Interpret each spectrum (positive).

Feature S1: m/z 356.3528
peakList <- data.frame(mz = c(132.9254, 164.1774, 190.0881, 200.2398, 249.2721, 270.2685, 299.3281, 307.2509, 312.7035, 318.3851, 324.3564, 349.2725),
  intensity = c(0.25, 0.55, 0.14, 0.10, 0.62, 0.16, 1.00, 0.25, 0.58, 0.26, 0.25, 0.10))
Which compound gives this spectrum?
Composition C22H46NO2+; not identified further. Much of the strong signal is not assigned to this ion. Retention time: 13.4 min.

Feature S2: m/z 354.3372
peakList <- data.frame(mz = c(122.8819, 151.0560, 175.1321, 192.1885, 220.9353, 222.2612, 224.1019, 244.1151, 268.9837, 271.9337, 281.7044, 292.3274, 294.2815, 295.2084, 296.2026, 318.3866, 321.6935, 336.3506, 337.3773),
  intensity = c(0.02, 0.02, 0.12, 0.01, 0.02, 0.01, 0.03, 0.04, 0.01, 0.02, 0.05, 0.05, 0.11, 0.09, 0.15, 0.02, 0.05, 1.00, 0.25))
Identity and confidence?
Best ion formula, uncertain: C22H44NO2+. Much of the strong signal is not assigned to this ion. Retention time: 13.5 min.

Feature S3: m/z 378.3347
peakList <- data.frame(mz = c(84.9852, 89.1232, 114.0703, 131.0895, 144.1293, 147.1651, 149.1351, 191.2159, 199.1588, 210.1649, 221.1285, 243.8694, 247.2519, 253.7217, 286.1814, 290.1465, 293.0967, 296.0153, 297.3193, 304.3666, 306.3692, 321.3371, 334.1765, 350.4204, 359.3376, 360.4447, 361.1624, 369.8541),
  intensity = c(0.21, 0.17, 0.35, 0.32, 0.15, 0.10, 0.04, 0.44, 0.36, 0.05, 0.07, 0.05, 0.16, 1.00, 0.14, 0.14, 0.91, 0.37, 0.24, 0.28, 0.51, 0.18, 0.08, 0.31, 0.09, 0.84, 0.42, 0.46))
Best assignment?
Composition C22H45NNaO2+; not identified further. Another ion of the same compound would help confirm this. Much of the strong signal is not assigned to this ion. Retention time: 13.5 min.

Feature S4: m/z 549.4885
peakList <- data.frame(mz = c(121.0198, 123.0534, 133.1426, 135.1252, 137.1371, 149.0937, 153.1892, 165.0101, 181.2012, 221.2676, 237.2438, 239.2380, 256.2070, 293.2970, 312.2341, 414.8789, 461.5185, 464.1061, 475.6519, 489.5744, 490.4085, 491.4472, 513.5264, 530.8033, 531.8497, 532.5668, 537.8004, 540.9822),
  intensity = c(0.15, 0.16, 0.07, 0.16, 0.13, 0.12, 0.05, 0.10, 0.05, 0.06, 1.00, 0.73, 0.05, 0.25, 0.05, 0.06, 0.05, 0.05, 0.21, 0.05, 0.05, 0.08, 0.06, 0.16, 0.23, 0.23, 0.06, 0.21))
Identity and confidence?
Best ion formula, uncertain: C35H65O4+. Much of the strong signal is not assigned to this ion. Retention time: 13.6 min.

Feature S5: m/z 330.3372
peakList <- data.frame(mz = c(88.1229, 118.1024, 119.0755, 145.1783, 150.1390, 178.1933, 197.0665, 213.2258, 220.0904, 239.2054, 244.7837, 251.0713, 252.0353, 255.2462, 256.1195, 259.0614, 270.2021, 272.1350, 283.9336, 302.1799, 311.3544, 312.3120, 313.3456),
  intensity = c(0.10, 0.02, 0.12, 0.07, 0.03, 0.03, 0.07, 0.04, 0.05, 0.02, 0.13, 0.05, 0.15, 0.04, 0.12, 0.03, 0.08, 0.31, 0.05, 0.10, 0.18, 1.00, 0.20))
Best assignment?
Best ion formula, uncertain: C20H44NO2+. Much of the strong signal is not assigned to this ion. Retention time: 13.6 min.

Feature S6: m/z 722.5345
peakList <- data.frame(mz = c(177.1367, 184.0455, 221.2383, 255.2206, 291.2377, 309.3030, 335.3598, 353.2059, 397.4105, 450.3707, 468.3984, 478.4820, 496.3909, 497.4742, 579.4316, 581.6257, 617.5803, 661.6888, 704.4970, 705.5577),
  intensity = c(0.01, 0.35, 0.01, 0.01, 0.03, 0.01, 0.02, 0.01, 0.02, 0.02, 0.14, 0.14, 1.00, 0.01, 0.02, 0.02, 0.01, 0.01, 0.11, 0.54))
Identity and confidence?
Best ion formula, uncertain: C38H77NO9P+. A better scan would help confirm this. Retention time: 13.7 min.

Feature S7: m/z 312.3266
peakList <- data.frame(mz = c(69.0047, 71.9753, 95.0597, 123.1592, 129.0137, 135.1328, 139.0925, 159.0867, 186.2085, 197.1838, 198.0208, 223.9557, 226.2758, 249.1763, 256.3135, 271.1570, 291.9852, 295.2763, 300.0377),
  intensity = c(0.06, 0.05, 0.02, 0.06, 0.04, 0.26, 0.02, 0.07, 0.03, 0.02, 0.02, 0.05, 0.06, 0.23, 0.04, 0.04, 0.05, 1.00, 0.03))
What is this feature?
Best ion formula, uncertain: C20H42NO+. A better scan would help confirm this. Much of the strong signal is not assigned to this ion. Retention time: 13.7 min.

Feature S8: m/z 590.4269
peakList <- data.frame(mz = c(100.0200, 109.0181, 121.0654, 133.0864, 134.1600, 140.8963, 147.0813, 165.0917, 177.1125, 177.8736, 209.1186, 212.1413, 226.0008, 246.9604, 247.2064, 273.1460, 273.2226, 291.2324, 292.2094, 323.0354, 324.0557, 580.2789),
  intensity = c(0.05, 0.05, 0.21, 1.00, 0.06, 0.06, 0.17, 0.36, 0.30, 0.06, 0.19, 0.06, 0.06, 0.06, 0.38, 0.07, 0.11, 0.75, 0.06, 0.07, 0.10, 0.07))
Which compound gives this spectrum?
[M+NH4]+ of C31H56O9; a weak lead is CCCCCCCCCc1ccc(OCCOCCOCCOCCOCCOCCOCCOCCO)cc1 or something close to it. Estimated probability 0.52. Retention time: 13.7 min.
Ranked candidates for C31H56O9 [M+NH4]+: 0.33 CCCCCCCCCc1ccc(OCCOCCOCCOCCOCCOCCOCCOCCO)cc1; 0.04 CCC(C)CCC(CC)c1ccc(OCCOCCOCCOCCOCCOCCOCCOCCO)cc1; 0.04 CCCCCCC(C)(C)c1ccc(OCCOCCOCCOCCOCCOCCOCCOCCO)cc1; 0.03 CCCCC(CCCC)c1ccc(OCCOCCOCCOCCOCCOCCOCCOCCO)cc1; 0.56 not listed
Assigned peaks: m/z 291.2324 C19H31O2+; m/z 273.2226 C19H29O+; m/z 247.2064 C17H27O+; m/z 165.0917 C10H13O2+; m/z 147.0813 C10H11O+; m/z 121.0654 C8H9O+

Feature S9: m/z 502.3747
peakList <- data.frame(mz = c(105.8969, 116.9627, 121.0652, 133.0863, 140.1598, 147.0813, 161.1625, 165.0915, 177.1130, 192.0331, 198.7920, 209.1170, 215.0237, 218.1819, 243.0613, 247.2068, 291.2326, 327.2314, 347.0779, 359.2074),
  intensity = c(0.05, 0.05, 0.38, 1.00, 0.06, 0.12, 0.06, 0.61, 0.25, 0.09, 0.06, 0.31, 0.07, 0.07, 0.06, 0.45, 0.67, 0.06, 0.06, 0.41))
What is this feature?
[M+NH4]+ of C27H48O7; a weak lead is CCCCCCCCCc1ccc(OCCOCCOCCOCCOCCOCCO)cc1 or something close to it. Estimated probability 0.51. Retention time: 13.7 min.
Ranked candidates for C27H48O7 [M+NH4]+: 0.37 CCCCCCCCCc1ccc(OCCOCCOCCOCCOCCOCCO)cc1; 0.29 CCCCCCC(C)(C)c1ccc(OCCOCCOCCOCCOCCOCCO)cc1; 0.04 CCC(C)CCC(CC)c1ccc(OCCOCCOCCOCCOCCOCCO)cc1; 0.30 not listed
Assigned peaks: m/z 359.2074 C18H31O7+; m/z 247.2068 C17H27O+; m/z 209.1170 C12H17O3+; m/z 165.0915 C10H13O2+; m/z 147.0813 C10H11O+; m/z 121.0652 C8H9O+

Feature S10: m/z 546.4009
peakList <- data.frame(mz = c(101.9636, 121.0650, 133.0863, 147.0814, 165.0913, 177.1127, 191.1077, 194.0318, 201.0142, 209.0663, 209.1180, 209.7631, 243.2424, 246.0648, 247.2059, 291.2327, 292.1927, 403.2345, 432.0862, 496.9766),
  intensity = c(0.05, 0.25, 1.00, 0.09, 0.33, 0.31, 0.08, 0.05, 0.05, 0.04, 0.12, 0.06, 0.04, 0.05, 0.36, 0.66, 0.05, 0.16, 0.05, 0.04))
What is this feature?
[M+NH4]+ of C29H52O8; a weak lead is CCCCCCCCCc1ccc(OCCOCCOCCOCCOCCOCCOCCO)cc1 or something close to it. Estimated probability 0.51. Retention time: 13.8 min.
Ranked candidates for C29H52O8 [M+NH4]+: 0.21 CCCCCCCCCc1ccc(OCCOCCOCCOCCOCCOCCOCCO)cc1; 0.17 CCCCCCC(C)(C)c1ccc(OCCOCCOCCOCCOCCOCCOCCO)cc1; 0.62 not listed
Assigned peaks: m/z 403.2345 C20H35O8+; m/z 291.2327 C19H31O2+; m/z 247.2059 C17H27O+; m/z 209.1180 C12H17O3+; m/z 209.0663 C7H13O7+; m/z 191.1077 C12H15O2+; m/z 165.0913 C10H13O2+; m/z 147.0814 C10H11O+; m/z 121.0650 C8H9O+

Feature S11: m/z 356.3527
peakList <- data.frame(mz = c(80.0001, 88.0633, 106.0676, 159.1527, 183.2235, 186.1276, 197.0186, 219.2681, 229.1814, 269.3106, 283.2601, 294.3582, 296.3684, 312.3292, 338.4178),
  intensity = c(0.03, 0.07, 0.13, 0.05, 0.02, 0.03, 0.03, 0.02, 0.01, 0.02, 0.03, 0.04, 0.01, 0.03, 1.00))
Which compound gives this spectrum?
Composition C22H46NO2+; not identified further. Much of the strong signal is not assigned to this ion. Retention time: 13.8 min.

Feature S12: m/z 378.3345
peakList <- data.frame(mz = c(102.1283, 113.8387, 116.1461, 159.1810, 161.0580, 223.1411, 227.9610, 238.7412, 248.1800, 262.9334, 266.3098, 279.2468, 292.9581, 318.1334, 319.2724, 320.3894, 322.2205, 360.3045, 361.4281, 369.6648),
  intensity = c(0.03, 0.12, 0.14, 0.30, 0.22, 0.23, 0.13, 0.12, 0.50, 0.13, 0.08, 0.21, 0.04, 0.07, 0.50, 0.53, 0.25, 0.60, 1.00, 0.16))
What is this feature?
Composition C22H45NNaO2+; not identified further. Another ion of the same compound would help confirm this. Much of the strong signal is not assigned to this ion. Retention time: 13.8 min.

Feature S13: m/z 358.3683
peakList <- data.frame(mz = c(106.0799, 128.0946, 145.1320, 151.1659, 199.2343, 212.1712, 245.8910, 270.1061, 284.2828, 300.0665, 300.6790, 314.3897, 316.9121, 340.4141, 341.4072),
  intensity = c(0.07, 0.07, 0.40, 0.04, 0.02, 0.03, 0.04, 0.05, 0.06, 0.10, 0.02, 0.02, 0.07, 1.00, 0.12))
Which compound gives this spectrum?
Best ion formula, uncertain: C22H48NO2+. Much of the strong signal is not assigned to this ion. Retention time: 13.8 min.

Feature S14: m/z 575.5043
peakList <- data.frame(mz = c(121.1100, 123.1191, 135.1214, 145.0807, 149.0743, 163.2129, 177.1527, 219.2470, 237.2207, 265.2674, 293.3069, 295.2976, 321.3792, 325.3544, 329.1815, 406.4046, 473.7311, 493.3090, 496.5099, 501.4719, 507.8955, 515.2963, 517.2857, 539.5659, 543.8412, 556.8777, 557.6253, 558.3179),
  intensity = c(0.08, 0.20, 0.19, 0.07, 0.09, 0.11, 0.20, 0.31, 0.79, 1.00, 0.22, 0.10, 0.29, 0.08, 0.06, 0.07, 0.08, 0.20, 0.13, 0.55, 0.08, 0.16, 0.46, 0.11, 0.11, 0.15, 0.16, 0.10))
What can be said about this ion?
Best ion formula, uncertain: C37H67O4+. Much of the strong signal is not assigned to this ion. Retention time: 13.9 min.

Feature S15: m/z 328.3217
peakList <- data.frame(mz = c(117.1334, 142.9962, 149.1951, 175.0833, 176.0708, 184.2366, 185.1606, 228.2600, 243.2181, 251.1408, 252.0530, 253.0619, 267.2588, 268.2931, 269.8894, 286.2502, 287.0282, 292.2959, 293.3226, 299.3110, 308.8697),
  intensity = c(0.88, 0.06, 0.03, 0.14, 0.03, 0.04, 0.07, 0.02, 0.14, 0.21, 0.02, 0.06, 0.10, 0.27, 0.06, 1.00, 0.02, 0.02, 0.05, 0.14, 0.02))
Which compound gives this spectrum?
Best ion formula, uncertain: C20H42NO2+. Much of the strong signal is not assigned to this ion. Retention time: 13.9 min.

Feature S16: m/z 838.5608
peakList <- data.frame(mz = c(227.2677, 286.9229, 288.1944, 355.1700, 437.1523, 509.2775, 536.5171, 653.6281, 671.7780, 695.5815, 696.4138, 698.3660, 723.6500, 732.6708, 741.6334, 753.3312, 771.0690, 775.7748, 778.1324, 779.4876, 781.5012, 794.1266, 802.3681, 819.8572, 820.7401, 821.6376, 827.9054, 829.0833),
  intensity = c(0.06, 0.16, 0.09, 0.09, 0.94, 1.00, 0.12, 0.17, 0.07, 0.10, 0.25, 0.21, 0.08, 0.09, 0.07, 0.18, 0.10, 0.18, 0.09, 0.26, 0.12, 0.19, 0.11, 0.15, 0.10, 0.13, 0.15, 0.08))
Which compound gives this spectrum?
Best ion formula, uncertain: C46H81NO10P+. A better scan would help confirm this. Retention time: 14.1 min.

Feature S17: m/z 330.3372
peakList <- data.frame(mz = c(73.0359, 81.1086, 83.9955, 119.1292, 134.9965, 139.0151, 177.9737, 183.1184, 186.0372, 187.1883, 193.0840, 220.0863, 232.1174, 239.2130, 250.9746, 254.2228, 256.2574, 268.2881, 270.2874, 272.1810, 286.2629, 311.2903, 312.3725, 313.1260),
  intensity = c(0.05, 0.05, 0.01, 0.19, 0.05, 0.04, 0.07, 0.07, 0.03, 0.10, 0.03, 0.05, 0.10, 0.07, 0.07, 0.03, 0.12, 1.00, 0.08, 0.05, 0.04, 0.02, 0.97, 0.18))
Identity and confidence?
Best ion formula, uncertain: C20H44NO2+. Much of the strong signal is not assigned to this ion. Retention time: 14.1 min.

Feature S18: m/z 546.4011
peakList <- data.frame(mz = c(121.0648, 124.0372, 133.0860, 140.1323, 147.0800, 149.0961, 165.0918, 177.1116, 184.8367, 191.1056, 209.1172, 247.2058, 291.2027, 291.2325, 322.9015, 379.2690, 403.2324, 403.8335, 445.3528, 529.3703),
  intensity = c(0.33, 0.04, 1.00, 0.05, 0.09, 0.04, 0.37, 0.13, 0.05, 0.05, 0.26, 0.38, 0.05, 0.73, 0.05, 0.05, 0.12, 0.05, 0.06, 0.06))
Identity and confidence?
[M+NH4]+ of C29H52O8; a weak lead is CCCCCCCCCc1ccc(OCCOCCOCCOCCOCCOCCOCCO)cc1 or something close to it. Estimated probability 0.51. Retention time: 14.1 min.
Ranked candidates for C29H52O8 [M+NH4]+: 0.21 CCCCCCCCCc1ccc(OCCOCCOCCOCCOCCOCCOCCO)cc1; 0.17 CCCCCCC(C)(C)c1ccc(OCCOCCOCCOCCOCCOCCOCCO)cc1; 0.62 not listed
Assigned peaks: m/z 445.3528 C25H49O6+; m/z 403.2324 C20H35O8+; m/z 379.2690 C19H39O7+; m/z 291.2325 C19H31O2+; m/z 247.2058 C17H27O+; m/z 209.1172 C12H17O3+; m/z 165.0918 C10H13O2+; m/z 149.0961 C10H13O+; m/z 147.0800 C10H11O+; m/z 121.0648 C8H9O+

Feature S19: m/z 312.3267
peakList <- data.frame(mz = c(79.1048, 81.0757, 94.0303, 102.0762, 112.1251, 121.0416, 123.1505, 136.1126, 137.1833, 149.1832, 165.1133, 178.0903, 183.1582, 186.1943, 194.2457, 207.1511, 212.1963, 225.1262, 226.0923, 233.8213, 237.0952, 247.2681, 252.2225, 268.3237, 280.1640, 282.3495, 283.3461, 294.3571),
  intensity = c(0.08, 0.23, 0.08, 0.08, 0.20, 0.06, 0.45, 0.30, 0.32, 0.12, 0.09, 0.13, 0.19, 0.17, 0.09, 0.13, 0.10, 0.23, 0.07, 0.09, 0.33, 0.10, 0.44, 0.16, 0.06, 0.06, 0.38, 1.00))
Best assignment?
Best ion formula, uncertain: C20H42NO+. A better scan would help confirm this. Much of the strong signal is not assigned to this ion. Retention time: 14.1 min.

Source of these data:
Organism: Homo sapiens
Acquired on: LTQ Orbitrap Velos
Strain: HEK293T
Time: 48 h
Material: cells
Treatment: viral protein orf10 plasmid
Title: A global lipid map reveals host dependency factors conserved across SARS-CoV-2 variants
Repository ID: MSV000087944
